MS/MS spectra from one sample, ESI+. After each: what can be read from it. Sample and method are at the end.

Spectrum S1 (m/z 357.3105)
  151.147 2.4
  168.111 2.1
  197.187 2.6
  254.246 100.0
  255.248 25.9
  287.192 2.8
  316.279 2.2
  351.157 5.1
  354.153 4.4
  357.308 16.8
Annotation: Likely formula C20H40N2O3 ([M+H]+, ion C20H41N2O3+). This scan alone may not settle the call. tR 5.0 min.
Chance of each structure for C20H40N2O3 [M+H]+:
30% carboxymethyl-dimethyl-[3-(tridecanoylamino)propyl]azanium, CCCCCCCCCCCCC(=O)NCCC[N+](C)(C)CC(=O)[O-]
4% carboxymethyl-[4-(dodecylamino)-4-oxobutyl]-dimethylazanium, CCCCCCCCCCCCNC(=O)CCC[N+](C)(C)CC(=O)[O-]
66% other
Assigned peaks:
357.308: precursor
254.246: C16H32NO+

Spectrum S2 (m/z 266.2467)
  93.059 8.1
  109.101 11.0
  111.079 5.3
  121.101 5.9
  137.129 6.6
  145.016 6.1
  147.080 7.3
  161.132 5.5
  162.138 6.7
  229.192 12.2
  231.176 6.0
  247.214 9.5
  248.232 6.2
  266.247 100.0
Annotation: Tentative composition C17H32NO+. tR 4.8 min.

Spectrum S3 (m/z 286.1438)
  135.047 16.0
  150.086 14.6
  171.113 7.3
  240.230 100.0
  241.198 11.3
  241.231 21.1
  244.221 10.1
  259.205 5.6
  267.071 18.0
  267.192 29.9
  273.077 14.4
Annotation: The ion is C17H20NO3+. This scan alone may not settle the call. Much of the strong signal is not assigned to this ion. tR 5.1 min.

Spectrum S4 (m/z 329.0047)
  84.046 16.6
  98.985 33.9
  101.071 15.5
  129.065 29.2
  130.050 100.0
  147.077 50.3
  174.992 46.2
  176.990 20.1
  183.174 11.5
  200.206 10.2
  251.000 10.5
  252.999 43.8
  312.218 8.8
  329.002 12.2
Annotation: By mass alone: 101.071 C4H9N2O+. No confident formula. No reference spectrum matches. tR 5.0 min.

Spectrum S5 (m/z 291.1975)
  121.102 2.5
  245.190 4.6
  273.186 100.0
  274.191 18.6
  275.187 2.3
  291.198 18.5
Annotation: Likely formula C15H30O3S ([M+H]+, ion C15H31O3S+). tR 4.7 min.
Assigned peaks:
291.198: precursor
273.186: C15H29O2S+ (loss of H2O)

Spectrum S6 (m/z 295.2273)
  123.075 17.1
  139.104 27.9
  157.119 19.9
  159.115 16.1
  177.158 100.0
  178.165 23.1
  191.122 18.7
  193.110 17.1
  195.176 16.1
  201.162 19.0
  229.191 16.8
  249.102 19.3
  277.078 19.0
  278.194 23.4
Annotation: The ion is C18H31O3+. This scan alone may not settle the call. Much of the strong signal is not assigned to this ion. tR 4.9 min.

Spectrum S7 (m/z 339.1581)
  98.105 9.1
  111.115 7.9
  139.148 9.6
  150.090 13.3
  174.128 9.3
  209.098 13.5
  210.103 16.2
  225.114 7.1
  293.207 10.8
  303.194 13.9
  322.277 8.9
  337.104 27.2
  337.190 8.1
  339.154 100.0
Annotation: Tentative composition C19H24NaO4+. This ion alone may not settle the call. tR 4.8 min.

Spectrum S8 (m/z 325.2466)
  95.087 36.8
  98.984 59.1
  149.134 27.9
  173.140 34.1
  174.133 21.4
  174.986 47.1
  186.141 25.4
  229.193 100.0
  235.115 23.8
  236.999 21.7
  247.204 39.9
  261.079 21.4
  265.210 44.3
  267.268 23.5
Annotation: Tentative composition C18H33N2O3+. This scan alone may not settle the call. Much of the strong signal is not assigned to this ion. tR 5.0 min.

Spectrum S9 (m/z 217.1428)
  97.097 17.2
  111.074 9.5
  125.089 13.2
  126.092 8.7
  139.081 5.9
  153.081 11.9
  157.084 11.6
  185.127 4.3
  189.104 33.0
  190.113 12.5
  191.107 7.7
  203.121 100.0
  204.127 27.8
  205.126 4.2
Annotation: The ion is C11H21O4+. This scan alone may not settle the call. Much of the strong signal is not assigned to this ion. tR 4.9 min.

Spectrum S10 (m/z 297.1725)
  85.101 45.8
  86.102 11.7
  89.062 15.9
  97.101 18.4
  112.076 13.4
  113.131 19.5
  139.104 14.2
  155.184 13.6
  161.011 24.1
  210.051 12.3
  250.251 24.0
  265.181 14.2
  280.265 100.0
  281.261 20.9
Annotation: By mass alone: 113.131 C8H17+, 97.101 C7H13+, 85.101 C6H13+. No confident formula. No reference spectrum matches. tR 5.1 min.

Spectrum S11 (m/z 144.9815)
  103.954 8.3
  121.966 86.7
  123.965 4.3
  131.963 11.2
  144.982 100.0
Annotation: Likely inorganic or metal-containing ion. tR 5.1 min.

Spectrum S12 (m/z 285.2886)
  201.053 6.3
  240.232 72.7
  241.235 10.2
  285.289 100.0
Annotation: Likely N-[3-(Dimethylamino)propyl]dodecanamide, CCCCCCCCCCCC(=O)NCCCN(C)C or a close isomer (C17H36N2O, [M+H]+). Class: Fatty Acyls. tR 4.9 min.
Chance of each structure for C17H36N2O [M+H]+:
90% N-[3-(Dimethylamino)propyl]dodecanamide, CCCCCCCCCCCC(=O)NCCCN(C)C
10% other
Assigned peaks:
285.289: precursor
240.232: C15H30NO+ (loss of C2H7N)

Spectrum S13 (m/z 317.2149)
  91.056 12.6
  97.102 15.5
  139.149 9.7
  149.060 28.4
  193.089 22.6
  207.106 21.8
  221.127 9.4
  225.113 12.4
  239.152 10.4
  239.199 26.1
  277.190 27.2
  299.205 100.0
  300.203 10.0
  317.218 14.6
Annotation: Tentative composition C17H33O3S+. This scan alone may not settle the call. tR 5.1 min.
Assigned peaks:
299.205: C17H31O2S+ (loss of H2O)
239.199: C15H27O2+ (loss of C2H6OS)
207.106: C9H19O3S+
193.089: C8H17O3S+
91.056: C4H11S+

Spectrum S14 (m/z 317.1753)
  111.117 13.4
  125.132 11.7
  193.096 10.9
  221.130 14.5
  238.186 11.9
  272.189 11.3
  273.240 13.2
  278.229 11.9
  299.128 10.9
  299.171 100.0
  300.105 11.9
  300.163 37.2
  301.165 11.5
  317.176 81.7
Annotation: Tentative composition C19H25O4+. This scan alone may not settle the call. Much of the strong signal is not assigned to this ion. tR 4.8 min.

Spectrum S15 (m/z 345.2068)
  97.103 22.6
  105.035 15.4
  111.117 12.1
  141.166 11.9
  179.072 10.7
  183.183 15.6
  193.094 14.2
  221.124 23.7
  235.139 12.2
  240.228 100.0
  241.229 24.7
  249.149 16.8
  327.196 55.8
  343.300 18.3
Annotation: Tentative composition C21H29O4+. Much of the strong signal is not assigned to this ion. tR 5.1 min.

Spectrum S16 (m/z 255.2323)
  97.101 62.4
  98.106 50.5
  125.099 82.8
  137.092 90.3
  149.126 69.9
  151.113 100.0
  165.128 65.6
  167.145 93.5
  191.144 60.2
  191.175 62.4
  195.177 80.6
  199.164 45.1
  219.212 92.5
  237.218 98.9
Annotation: Tentative composition C16H31O2+. tR 4.9 min.

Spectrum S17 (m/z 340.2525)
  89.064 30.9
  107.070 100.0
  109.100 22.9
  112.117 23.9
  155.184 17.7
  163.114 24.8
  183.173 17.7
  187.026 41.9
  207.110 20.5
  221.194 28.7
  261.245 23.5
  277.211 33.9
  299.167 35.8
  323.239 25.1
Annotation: By mass alone: 109.100 C8H13+, 107.070 C4H11O3+. No confident formula. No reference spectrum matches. tR 5.1 min.

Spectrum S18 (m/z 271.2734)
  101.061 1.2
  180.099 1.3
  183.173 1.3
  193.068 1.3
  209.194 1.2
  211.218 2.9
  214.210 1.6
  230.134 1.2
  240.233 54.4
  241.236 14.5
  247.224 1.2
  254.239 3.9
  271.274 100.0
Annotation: Likely formula C16H34N2O ([M+H]+, ion C16H35N2O+). This scan alone may not settle the call. tR 4.9 min.
Chance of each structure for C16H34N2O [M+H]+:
11% N-[3-(methylamino)propyl]dodecanamide, CCCCCCCCCCCC(=O)NCCCNC
8% N-(3-aminopropyl)-N-methyldodecanamide, CCCCCCCCCCCC(=O)N(C)CCCN
81% other
Assigned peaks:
271.274: precursor
240.233: C15H30NO+ (loss of CH5N)
211.218: C13H27N2+ (loss of C3H8O)

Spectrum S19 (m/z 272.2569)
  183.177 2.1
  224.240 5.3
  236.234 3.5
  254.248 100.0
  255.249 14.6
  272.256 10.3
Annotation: Likely formula C16H33NO2 ([M+H]+, ion C16H34NO2+). This scan alone may not settle the call. tR 5.1 min.
Assigned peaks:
272.256: precursor
254.248: C16H32NO+ (loss of H2O)

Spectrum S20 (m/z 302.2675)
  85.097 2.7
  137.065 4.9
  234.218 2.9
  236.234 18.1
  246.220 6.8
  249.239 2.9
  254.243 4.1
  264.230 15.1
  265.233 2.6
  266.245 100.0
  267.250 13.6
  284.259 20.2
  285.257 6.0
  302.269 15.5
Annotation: Tentative composition C17H36NO3+. This scan alone may not settle the call. tR 4.7 min.
Assigned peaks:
302.269: precursor
284.259: C17H34NO2+ (loss of H2O)
266.245: C17H32NO+ (loss of 2 H2O)

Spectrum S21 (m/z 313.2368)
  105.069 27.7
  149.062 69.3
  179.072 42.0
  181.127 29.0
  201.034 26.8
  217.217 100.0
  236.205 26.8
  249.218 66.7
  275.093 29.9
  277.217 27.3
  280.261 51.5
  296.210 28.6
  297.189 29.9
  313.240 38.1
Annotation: Tentative composition C18H33O4+. Much of the strong signal is not assigned to this ion. tR 5.1 min.

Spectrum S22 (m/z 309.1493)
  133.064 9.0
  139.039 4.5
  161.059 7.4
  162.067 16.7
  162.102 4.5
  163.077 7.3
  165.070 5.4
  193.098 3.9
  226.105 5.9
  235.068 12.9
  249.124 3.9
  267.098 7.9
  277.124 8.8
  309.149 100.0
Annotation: Tentative composition C20H21O3+. This scan alone may not settle the call. tR 4.8 min.

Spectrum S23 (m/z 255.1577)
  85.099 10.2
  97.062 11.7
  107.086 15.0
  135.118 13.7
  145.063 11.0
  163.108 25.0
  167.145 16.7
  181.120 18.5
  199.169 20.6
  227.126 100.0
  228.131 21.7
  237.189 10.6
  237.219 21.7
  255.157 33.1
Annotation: Tentative composition C12H24NaO4+. This scan alone may not settle the call. tR 5.0 min.
Assigned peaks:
255.157: precursor
227.126: C10H20NaO4+ (loss of C2H4)
163.108: C9H16NaO+ (loss of C3H8O3)
107.086: C8H11+
97.062: C4H10NaO+

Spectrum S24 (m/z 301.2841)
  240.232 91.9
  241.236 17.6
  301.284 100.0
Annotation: Likely lauramidopropyl dimethylamine oxide, CCCCCCCCCCCC(=O)NCCC[N+](C)(C)[O-] or a close isomer (C17H36N2O2, [M+H]+). Class: Fatty Acyls. tR 5.0 min.
Chance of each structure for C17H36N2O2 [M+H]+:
76% lauramidopropyl dimethylamine oxide, CCCCCCCCCCCC(=O)NCCC[N+](C)(C)[O-]
24% other
Assigned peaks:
301.284: precursor
240.232: C15H30NO+ (loss of C2H7NO)

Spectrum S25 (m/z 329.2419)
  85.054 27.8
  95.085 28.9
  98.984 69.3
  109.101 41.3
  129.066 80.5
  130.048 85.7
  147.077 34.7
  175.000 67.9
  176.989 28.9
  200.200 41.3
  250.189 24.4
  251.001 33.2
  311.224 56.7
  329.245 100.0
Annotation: Precursor loses C5H7NO3 to 200.200. By mass alone: 109.101 C8H13+, 95.085 C7H11+. No confident formula. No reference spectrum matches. tR 5.0 min.

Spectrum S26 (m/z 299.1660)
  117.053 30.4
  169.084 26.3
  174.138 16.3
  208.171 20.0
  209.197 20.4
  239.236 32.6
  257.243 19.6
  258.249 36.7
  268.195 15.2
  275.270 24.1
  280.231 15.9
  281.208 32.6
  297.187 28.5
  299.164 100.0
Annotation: Tentative composition C19H23O3+. This scan alone may not settle the call. Much of the strong signal is not assigned to this ion. tR 5.2 min.

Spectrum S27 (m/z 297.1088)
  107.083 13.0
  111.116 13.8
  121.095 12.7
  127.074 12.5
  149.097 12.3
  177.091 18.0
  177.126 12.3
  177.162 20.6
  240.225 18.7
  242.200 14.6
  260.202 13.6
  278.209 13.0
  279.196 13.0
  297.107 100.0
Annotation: By mass alone: 149.097 C10H13O+, 111.116 C8H15+. No confident formula. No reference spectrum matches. tR 4.9 min.

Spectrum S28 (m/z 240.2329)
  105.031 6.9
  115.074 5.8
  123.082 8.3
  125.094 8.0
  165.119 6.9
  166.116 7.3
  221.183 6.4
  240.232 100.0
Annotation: Tentative composition C15H30NO+. This scan alone may not settle the call. tR 4.8 min.

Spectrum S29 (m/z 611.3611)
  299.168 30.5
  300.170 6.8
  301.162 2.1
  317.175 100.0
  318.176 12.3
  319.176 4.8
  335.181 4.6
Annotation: Tentative composition C28H60NaO8S2+. tR 4.7 min.

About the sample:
Organism: Homo sapiens
MS platform: maXis
Preparation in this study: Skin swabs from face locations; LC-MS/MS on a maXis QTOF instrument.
Time: day 14, 88 hours after use
Treatment: Colgate facial cleanser
Material: facial skin swab
Study: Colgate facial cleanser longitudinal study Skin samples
Tags: Facial cleanser, skin, temporal
